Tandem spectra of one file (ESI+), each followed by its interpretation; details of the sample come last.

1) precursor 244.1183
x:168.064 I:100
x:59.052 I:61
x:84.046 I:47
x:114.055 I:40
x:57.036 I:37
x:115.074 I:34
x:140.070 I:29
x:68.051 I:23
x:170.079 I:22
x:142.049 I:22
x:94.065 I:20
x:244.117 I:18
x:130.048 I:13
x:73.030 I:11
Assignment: Fragments with one fitting formula: 114.055 C5H8NO2+, 94.065 C6H8N+, 84.046 C4H6NO+, 68.051 C4H6N+. Often a marker: 84.046 (glutamate or glutamine fragment); isomers are possible. tR 3.2 min.

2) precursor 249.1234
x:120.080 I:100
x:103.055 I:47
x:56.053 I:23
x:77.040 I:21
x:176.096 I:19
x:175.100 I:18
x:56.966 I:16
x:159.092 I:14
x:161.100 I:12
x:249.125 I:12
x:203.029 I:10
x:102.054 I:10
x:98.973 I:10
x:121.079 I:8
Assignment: Ion C13H17N2O3+, likely [M+H]+ of C13H16N2O3; structure open. tR 3.3 min.

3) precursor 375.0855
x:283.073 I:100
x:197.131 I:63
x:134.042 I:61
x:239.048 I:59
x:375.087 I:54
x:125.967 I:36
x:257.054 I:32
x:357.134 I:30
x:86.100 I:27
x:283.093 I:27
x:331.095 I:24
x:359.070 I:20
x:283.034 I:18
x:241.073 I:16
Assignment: Mass differences fit CO2 to 331.095. tR 3.4 min.

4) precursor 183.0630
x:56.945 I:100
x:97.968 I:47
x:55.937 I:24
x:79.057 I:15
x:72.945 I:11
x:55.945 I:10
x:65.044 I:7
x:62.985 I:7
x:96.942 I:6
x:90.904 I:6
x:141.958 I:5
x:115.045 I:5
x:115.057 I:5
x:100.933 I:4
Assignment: Ion formula probably C7H12NaO4+. The call may need more than this one scan. Much of the strong signal is not assigned to this ion. tR 3.3 min.

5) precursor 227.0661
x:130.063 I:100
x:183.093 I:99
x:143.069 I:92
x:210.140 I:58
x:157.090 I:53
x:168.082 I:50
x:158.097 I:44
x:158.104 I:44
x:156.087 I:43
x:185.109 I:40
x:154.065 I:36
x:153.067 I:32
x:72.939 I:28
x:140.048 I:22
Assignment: Mass differences fit C2H2O3 to 153.067. tR 3.3 min.

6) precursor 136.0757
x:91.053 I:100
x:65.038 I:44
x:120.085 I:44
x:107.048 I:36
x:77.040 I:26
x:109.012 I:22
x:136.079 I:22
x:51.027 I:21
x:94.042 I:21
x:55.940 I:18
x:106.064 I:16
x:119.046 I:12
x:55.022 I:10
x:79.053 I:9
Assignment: Composition C8H10NO+; not identified further. Possibly formed in the source. tR 3.4 min.

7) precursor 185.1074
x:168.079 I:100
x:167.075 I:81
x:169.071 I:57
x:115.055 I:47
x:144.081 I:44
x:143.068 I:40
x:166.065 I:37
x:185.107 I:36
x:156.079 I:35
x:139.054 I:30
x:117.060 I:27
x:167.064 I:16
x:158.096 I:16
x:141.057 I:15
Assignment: Ion formula probably C12H13N2+. The call may need more than this one scan. Much of the strong signal is not assigned to this ion. tR 3.3 min.

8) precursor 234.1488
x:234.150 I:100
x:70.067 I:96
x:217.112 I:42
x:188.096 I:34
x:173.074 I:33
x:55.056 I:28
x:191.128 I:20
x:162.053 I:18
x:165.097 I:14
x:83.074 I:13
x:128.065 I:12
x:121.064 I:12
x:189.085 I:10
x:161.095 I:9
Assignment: Ion formula probably C14H20NO2+. Much of the strong signal is not assigned to this ion. tR 3.3 min.

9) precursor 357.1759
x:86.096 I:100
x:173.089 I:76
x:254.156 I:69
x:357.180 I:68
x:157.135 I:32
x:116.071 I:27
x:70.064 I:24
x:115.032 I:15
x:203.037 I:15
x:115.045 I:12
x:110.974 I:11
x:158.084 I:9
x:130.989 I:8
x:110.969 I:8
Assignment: Fragments with one fitting formula: 157.135 C8H17N2O+, 116.071 C5H10NO2+, 86.096 C5H12N+, 70.064 C4H8N+. Often a marker: 86.096 (leucine or isoleucine immonium), 70.064 (proline immonium); isomers are possible. tR 3.5 min.

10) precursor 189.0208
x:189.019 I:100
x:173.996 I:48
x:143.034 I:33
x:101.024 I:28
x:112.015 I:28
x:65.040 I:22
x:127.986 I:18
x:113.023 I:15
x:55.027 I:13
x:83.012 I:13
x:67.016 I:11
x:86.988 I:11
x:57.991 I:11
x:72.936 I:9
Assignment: Fragments with one fitting formula: 113.023 C5H5O3+, 101.024 C4H5O3+. tR 3.3 min.

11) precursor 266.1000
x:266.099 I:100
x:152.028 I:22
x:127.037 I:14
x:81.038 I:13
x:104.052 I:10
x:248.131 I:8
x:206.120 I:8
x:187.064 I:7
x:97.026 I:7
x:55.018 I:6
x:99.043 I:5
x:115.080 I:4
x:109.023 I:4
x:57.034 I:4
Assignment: Fragments with one fitting formula: 57.034 C3H5O+, 55.018 C3H3O+. tR 3.2 min.

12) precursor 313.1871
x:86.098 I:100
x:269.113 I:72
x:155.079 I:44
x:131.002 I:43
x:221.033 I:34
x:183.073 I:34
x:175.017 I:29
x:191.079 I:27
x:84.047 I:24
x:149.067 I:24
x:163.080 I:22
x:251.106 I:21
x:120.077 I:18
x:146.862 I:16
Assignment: Ion formula probably C14H25N4O4+. Much of the strong signal is not assigned to this ion. tR 3.2 min.

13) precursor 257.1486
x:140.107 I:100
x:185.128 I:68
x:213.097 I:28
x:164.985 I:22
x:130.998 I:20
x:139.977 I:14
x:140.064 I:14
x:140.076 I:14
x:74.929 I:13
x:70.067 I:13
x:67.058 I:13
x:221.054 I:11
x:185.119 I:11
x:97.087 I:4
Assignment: Ranked ion formulas (unconfirmed): C12H21N2O4+ 0.09. tR 3.5 min.

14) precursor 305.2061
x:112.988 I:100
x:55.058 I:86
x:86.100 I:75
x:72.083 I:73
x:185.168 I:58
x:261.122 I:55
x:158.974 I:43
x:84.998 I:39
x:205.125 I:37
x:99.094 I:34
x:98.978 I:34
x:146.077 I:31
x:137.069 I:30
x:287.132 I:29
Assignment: Not annotated. tR 3.1 min.

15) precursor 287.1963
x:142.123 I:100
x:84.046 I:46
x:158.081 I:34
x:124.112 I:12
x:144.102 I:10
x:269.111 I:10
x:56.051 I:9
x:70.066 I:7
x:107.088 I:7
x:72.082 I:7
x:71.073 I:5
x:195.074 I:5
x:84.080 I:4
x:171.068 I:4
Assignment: Ion formula probably C14H27N2O4+. tR 3.3 min.
Peak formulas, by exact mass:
- 124.112 = C8H14N+
- 142.123 = C8H16NO+
- 144.102 = C7H14NO2+
- 158.081 = C7H12NO3+

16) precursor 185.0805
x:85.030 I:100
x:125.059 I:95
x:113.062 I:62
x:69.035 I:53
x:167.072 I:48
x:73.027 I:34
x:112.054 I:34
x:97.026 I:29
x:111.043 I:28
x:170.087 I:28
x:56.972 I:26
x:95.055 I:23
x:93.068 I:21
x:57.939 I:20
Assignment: Ion formula probably C9H13O4+. The call may need more than this one scan. tR 3.4 min.

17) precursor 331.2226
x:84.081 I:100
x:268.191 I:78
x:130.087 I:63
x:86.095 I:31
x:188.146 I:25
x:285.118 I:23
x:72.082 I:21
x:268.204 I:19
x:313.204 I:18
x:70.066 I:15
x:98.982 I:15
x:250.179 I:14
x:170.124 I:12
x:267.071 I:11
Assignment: Ranked ion formulas (unconfirmed): C16H31N2O5+ 0.87. The first would be C16H30N2O5 as [M+H]+. Assuming C16H31N2O5+: fragments: 268.191 C15H26NO3+, 250.179 C15H24NO2+, 130.087 C6H12NO2+, 86.095 C5H12N+, 84.081 C5H10N+, 72.082 C4H10N+, 70.066 C4H8N+. tR 3.4 min.

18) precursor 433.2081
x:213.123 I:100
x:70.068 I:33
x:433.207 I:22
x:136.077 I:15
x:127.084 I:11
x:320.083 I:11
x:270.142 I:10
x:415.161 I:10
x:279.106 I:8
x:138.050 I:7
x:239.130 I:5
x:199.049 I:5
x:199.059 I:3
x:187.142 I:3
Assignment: Ion C21H29N4O6+, likely [M+H]+ of C21H28N4O6; structure open. tR 3.2 min.
Candidates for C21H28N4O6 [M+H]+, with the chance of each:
- NC(Cc1ccc(O)cc1)C(=O)NCC(=O)N1CCCC1C(=O)N1CCCC1C(=O)O (in silico): 0.10
- NCC(=O)NC(Cc1ccc(O)cc1)C(=O)N1CCCC1C(=O)N1CCCC1C(=O)O (in silico): 0.07
- something else: 0.83
Peak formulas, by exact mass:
- 136.077 = C8H10NO+
- 213.123 = C10H17N2O3+
- 239.130 = C14H15N4+
- 433.207 = C21H29N4O6+ (precursor)

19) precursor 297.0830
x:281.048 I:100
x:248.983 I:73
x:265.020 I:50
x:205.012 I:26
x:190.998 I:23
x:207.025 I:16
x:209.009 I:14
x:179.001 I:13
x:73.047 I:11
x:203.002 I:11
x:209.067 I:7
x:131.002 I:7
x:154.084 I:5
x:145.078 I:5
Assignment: Reads as siloxane background ion. tR 3.3 min.

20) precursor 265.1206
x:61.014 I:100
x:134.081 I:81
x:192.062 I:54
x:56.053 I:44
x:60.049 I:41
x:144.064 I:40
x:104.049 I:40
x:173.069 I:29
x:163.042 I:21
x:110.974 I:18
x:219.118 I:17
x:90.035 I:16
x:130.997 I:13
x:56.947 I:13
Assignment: Fragments with one fitting formula: 134.081 C5H12NO3+, 104.049 C7H6N+, 90.035 C6H4N+. tR 3.2 min.

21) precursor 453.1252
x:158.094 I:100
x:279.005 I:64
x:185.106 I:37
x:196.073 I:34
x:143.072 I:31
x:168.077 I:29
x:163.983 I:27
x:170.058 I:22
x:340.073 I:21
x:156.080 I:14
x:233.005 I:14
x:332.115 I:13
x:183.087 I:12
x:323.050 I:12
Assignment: No confident match or formula. tR 3.3 min.

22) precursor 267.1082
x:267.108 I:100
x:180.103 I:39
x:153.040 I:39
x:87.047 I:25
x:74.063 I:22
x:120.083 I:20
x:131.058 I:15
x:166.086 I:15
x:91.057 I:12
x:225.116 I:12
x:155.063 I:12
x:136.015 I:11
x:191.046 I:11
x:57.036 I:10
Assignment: [M+H]+ of C11H14N4O4; best candidate, uncertain: Doxofylline, Cn1c(=O)c2c(ncn2CC2OCCO2)n(C)c1=O. tR 3.2 min.

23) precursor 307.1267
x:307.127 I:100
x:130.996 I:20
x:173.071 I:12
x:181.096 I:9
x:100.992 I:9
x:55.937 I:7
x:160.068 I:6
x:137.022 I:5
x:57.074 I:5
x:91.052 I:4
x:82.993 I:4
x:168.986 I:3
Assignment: Ion formula probably C13H20N2NaO5+. Another ion of the same compound would help confirm this. tR 3.3 min.
Peak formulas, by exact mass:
- 130.996 = C2H4NaO5+
- 137.022 = C5H6NaO3+
- 168.986 = C3H2N2NaO5+
- 173.071 = C10H9N2O+
- 181.096 = C7H14N2NaO2+
- 307.127 = C13H20N2NaO5+ (precursor)

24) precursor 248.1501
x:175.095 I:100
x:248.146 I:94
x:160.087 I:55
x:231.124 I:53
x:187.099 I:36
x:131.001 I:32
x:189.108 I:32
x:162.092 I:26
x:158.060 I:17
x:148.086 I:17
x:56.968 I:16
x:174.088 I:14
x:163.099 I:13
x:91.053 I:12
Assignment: Mass differences fit NH3 to 231.124. Fragments with one fitting formula: 160.087 C9H10N3+. tR 3.3 min.

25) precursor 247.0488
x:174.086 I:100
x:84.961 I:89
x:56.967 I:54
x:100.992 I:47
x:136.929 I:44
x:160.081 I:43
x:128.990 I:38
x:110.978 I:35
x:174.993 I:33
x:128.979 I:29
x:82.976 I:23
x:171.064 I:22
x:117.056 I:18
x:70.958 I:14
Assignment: Mass differences fit C6H10O4 to 100.992. tR 3.2 min.

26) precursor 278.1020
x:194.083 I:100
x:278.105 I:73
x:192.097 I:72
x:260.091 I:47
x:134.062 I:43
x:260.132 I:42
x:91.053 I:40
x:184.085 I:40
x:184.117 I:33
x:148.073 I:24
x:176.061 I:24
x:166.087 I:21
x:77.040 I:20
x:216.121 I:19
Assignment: Ion formula probably C14H16NO5+. tR 3.4 min.

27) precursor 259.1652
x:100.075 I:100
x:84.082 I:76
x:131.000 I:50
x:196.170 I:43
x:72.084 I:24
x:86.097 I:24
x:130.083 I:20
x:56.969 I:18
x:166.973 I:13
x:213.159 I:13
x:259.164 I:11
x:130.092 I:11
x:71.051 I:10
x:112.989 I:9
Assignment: Mass differences fit CH2O2 to 213.159. Fragments with one fitting formula: 86.097 C5H12N+. Often a marker: 86.097 (leucine or isoleucine immonium); isomers are possible. tR 3.3 min.

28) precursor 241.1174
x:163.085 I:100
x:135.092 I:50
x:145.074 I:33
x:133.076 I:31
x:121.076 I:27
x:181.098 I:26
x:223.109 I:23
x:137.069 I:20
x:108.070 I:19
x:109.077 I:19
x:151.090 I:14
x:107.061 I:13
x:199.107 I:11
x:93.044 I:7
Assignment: Ion formula probably C11H17N2O4+. This scan alone may not settle the call. tR 3.1 min.
Peak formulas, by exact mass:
- 93.044 = C5H5N2+
- 107.061 = C6H7N2+
- 108.070 = C6H8N2+•
- 109.077 = C6H9N2+
- 121.076 = C7H9N2+
- 133.076 = C8H9N2+
- 135.092 = C8H11N2+
- 181.098 = C9H13N2O2+
- 223.109 = C11H15N2O3+

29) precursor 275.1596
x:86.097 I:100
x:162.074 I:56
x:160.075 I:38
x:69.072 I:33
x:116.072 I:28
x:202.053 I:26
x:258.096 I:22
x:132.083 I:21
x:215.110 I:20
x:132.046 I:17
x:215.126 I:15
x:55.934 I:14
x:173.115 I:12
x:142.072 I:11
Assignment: Ion C12H23N2O5+, likely [M+H]+ of C12H22N2O5; structure open. Much of the strong signal is not assigned to this ion. tR 3.2 min.

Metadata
Source given for the study: vinegar
Mass spectrometer: Agilent 5977B,  TripleTOF5600
Material: commercial vinegar
Title: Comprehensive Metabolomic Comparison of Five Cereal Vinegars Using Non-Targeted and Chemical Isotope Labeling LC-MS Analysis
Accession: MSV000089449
